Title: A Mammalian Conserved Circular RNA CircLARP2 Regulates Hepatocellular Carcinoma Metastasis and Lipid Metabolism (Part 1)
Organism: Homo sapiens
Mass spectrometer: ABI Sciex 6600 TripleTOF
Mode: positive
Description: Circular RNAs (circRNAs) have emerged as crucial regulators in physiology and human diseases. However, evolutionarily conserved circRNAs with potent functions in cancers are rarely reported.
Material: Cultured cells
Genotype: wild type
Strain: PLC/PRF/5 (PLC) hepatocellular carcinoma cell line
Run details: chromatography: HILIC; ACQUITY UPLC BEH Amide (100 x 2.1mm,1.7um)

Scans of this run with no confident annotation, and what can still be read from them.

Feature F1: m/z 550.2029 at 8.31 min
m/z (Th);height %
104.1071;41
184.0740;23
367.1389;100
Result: Low-mass fragments fit 104.1071 C5H14NO+. Often a marker: 104.1071 (choline); isomers are possible. Formula candidates: C23H37NO12P+ 0.27; C28H33NNaO9+ 0.11.

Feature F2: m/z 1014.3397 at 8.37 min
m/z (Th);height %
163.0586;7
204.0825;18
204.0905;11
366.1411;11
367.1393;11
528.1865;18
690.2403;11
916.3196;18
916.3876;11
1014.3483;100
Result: Best ion formula, uncertain: C38H64NO30+. A better scan would help confirm this.
Assigned peaks: m/z 1014.3483 C38H64NO30+ precursor | m/z 690.2403 C26H44NO20+ | m/z 367.1393 C18H23O8+ | m/z 366.1411 C14H24NO10+ | m/z 163.0586 C6H11O5+

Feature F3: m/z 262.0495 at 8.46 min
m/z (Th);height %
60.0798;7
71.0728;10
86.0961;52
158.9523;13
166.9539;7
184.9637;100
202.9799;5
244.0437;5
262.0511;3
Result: Low-mass fragments fit 86.0961 C5H12N+, 60.0798 C3H10N+. Often a marker: 86.0961 (leucine or isoleucine immonium); isomers are possible. Formula candidates: C8H12N3O5S+ 0.10.

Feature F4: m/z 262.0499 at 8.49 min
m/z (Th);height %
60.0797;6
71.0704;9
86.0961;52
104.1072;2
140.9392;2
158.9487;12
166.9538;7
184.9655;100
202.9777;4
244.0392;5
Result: Low-mass fragments fit 60.0797 C3H10N+.

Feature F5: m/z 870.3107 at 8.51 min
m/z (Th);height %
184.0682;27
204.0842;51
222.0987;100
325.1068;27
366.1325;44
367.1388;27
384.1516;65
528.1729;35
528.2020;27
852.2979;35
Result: Best ion formula, uncertain: C32H56NO26+.
Assigned peaks: m/z 852.2979 C32H54NO25+ (H2O lost) | m/z 528.1729 C16H34NO18+ | m/z 384.1516 C14H26NO11+ | m/z 367.1388 C18H23O8+ | m/z 366.1325 C21H20NO5+ | m/z 325.1068 C19H17O5+ | m/z 222.0987 C8H16NO6+
Possible structures for C32H55NO26 [M+H]+ (probability): CC(=O)NC1C(OC2C(O)C(CO)OC(OC3C(CO)OC(OC4C(CO)OC(O)C(O)C4O)C(O)C3O)C2O)OC(CO)C(O)C1OC1OC(CO)C(O)C(O)C1O (15%) | CC(=O)NC1C(O)OC(CO)C(O)C1OC1OC(CO)C(O)C(O)C1OC1OC(CO)C(O)C(O)C1OC1OC(CO)C(O)C(O)C1OC1OC(CO)C(O)C(O)C1O (4%) | something else (81%)

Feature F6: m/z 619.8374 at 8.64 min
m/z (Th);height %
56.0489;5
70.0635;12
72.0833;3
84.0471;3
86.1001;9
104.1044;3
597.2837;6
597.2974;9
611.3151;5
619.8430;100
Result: Low-mass fragments fit 56.0489 C3H6N+.

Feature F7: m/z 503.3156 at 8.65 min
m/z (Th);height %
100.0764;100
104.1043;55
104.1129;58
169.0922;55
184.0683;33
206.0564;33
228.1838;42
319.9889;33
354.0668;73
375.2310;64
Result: Low-mass fragments fit 100.0764 C5H10NO+.

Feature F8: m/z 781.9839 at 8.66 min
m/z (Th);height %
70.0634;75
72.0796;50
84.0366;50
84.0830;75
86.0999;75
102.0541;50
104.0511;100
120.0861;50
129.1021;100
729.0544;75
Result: Low-mass fragments fit 102.0541 C4H8NO2+, 72.0796 C4H10N+. The spectrum may be mixed.

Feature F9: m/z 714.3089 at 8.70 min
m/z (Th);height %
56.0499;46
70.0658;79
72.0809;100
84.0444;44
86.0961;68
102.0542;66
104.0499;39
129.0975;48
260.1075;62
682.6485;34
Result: Low-mass fragments fit 104.0499 C7H6N+, 102.0542 C4H8NO2+, 86.0961 C5H12N+, 84.0444 C4H6NO+, 72.0809 C4H10N+, 70.0658 C4H8N+, 56.0499 C3H6N+. Often a marker: 86.0961 (leucine or isoleucine immonium), 84.0444 (glutamate or glutamine fragment), 70.0658 (proline immonium); isomers are possible. The spectrum may be mixed.

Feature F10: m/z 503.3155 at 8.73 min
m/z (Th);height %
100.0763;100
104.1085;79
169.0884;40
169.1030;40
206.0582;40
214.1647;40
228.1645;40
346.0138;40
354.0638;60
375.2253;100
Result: Unassigned.

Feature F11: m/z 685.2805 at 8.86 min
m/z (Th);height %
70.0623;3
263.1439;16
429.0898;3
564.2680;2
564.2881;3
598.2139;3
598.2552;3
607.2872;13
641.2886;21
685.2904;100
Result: Precursor loses CO2 to 641.2886. Formula candidates: C31H45N2O15+ 0.10.

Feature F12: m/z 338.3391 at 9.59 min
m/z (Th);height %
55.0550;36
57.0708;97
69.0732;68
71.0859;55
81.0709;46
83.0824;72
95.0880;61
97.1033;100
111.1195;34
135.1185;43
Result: Composition C22H44NO+; not identified further. A better scan would help confirm this. Some main peaks are unassigned, so the spectrum may be mixed.

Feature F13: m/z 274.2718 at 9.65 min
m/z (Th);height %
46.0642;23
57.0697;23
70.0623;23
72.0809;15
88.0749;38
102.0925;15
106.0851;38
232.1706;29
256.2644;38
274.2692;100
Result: Formula candidates: C16H36NO2+ 0.58. Top candidate: [M+H]+ of C16H35NO2. If C16H36NO2+: peaks explained: 256.2644 C16H34NO+, 106.0851 C4H12NO2+, 102.0925 C5H12NO+, 88.0749 C4H10NO+, 72.0809 C4H10N+, 57.0697 C4H9+, 46.0642 C2H8N+. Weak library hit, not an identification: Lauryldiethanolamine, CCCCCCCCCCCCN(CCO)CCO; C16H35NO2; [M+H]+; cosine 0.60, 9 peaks.

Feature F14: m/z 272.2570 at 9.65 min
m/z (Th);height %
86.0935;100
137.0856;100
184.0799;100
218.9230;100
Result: Composition C16H34NO2+; not identified further. A better scan would help confirm this. Some main peaks are unassigned, so the spectrum may be mixed. The spectrum may be mixed.

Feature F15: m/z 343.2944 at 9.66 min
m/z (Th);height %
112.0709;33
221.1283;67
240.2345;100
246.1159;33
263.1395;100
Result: Composition C22H40NaO+; not identified further. This ion alone may not settle the call. Some main peaks are unassigned, so the spectrum may be mixed. The spectrum may be mixed.

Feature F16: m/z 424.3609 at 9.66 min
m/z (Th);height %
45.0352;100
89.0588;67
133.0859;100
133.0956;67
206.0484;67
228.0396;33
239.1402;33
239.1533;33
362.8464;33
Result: Best ion formula, uncertain: C22H50NO6+. A better scan would help confirm this. The spectrum may be mixed.

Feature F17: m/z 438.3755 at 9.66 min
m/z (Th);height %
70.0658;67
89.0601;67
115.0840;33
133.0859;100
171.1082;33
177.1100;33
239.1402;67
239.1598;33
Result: Composition C23H52NO6+; not identified further. A better scan would help confirm this. The spectrum may be mixed.

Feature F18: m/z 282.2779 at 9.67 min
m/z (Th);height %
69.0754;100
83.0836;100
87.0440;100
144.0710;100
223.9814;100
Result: Best ion formula, uncertain: C18H36NO+. Some main peaks are unassigned, so the spectrum may be mixed. The spectrum may be mixed.

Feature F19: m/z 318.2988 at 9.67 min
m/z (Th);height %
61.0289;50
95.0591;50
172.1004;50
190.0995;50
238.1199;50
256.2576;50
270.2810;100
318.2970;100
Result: Best ion formula, uncertain: C18H40NO3+. This ion alone may not settle the call. The spectrum may be mixed.

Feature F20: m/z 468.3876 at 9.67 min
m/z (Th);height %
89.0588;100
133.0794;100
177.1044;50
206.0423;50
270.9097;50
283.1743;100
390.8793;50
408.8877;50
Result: Best ion formula, uncertain: C24H54NO7+. A better scan would help confirm this. The spectrum may be mixed.

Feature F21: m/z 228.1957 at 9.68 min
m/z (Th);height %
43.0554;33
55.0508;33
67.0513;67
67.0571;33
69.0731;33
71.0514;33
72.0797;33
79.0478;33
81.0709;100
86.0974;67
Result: Best ion formula, uncertain: C13H26NO2+. Some main peaks are unassigned, so the spectrum may be mixed.

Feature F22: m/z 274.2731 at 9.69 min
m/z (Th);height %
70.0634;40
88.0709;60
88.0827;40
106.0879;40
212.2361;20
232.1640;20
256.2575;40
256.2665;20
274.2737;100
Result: C16H36NO2+; most likely C16H35NO2 as [M+H]+. No structure assigned. Some main peaks are unassigned, so the spectrum may be mixed.

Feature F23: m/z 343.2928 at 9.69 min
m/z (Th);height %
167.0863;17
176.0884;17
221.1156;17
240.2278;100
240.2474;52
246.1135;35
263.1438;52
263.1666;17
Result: Best ion formula, uncertain: C19H39N2O3+. Some main peaks are unassigned, so the spectrum may be mixed. The spectrum may be mixed.

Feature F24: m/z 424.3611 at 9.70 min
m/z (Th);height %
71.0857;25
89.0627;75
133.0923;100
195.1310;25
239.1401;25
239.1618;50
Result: Best ion formula, uncertain: C22H50NO6+. A better scan would help confirm this. Some main peaks are unassigned, so the spectrum may be mixed. The spectrum may be mixed.

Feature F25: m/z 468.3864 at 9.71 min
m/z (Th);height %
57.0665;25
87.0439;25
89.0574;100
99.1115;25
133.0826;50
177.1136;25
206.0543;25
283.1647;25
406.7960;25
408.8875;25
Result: Best ion formula, uncertain: C24H54NO7+. A better scan would help confirm this. Some main peaks are unassigned, so the spectrum may be mixed.

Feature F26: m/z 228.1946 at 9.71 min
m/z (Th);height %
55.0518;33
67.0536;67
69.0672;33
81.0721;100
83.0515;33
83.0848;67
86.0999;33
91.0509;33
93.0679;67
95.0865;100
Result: Composition C13H26NO2+; not identified further. A better scan would help confirm this. Some main peaks are unassigned, so the spectrum may be mixed.

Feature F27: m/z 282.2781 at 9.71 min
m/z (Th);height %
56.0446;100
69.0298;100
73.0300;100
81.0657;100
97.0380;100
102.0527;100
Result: Best ion formula, uncertain: C18H36NO+. A better scan would help confirm this. Some main peaks are unassigned, so the spectrum may be mixed. The spectrum may be mixed.

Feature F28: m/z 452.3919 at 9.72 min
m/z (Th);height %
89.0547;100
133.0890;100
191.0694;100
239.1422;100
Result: Best ion formula, uncertain: C24H54NO6+.

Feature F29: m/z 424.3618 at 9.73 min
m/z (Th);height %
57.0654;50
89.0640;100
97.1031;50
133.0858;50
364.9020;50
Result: Best ion formula, uncertain: C22H50NO6+. Some main peaks are unassigned, so the spectrum may be mixed. The spectrum may be mixed.

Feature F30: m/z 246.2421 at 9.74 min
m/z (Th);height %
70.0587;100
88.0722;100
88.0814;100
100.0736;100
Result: Best ion formula, uncertain: C14H32NO2+.

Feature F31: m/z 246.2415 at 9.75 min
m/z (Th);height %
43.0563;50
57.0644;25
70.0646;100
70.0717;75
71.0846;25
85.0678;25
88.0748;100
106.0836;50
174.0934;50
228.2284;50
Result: Composition C14H32NO2+; not identified further.

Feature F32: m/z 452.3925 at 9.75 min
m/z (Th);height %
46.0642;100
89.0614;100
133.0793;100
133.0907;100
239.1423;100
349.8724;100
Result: Composition C24H54NO6+; not identified further. A better scan would help confirm this. Some main peaks are unassigned, so the spectrum may be mixed. The spectrum may be mixed.

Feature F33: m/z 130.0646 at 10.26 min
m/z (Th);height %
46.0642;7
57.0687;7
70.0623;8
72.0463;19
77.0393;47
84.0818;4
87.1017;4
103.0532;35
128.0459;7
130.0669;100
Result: Precursor loses HCN to 103.0532. Low-mass fragments fit 77.0393 C6H5+.

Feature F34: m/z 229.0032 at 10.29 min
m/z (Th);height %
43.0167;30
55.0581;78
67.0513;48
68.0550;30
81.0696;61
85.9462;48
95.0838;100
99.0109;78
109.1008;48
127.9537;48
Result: Unknown. The spectrum may be mixed.
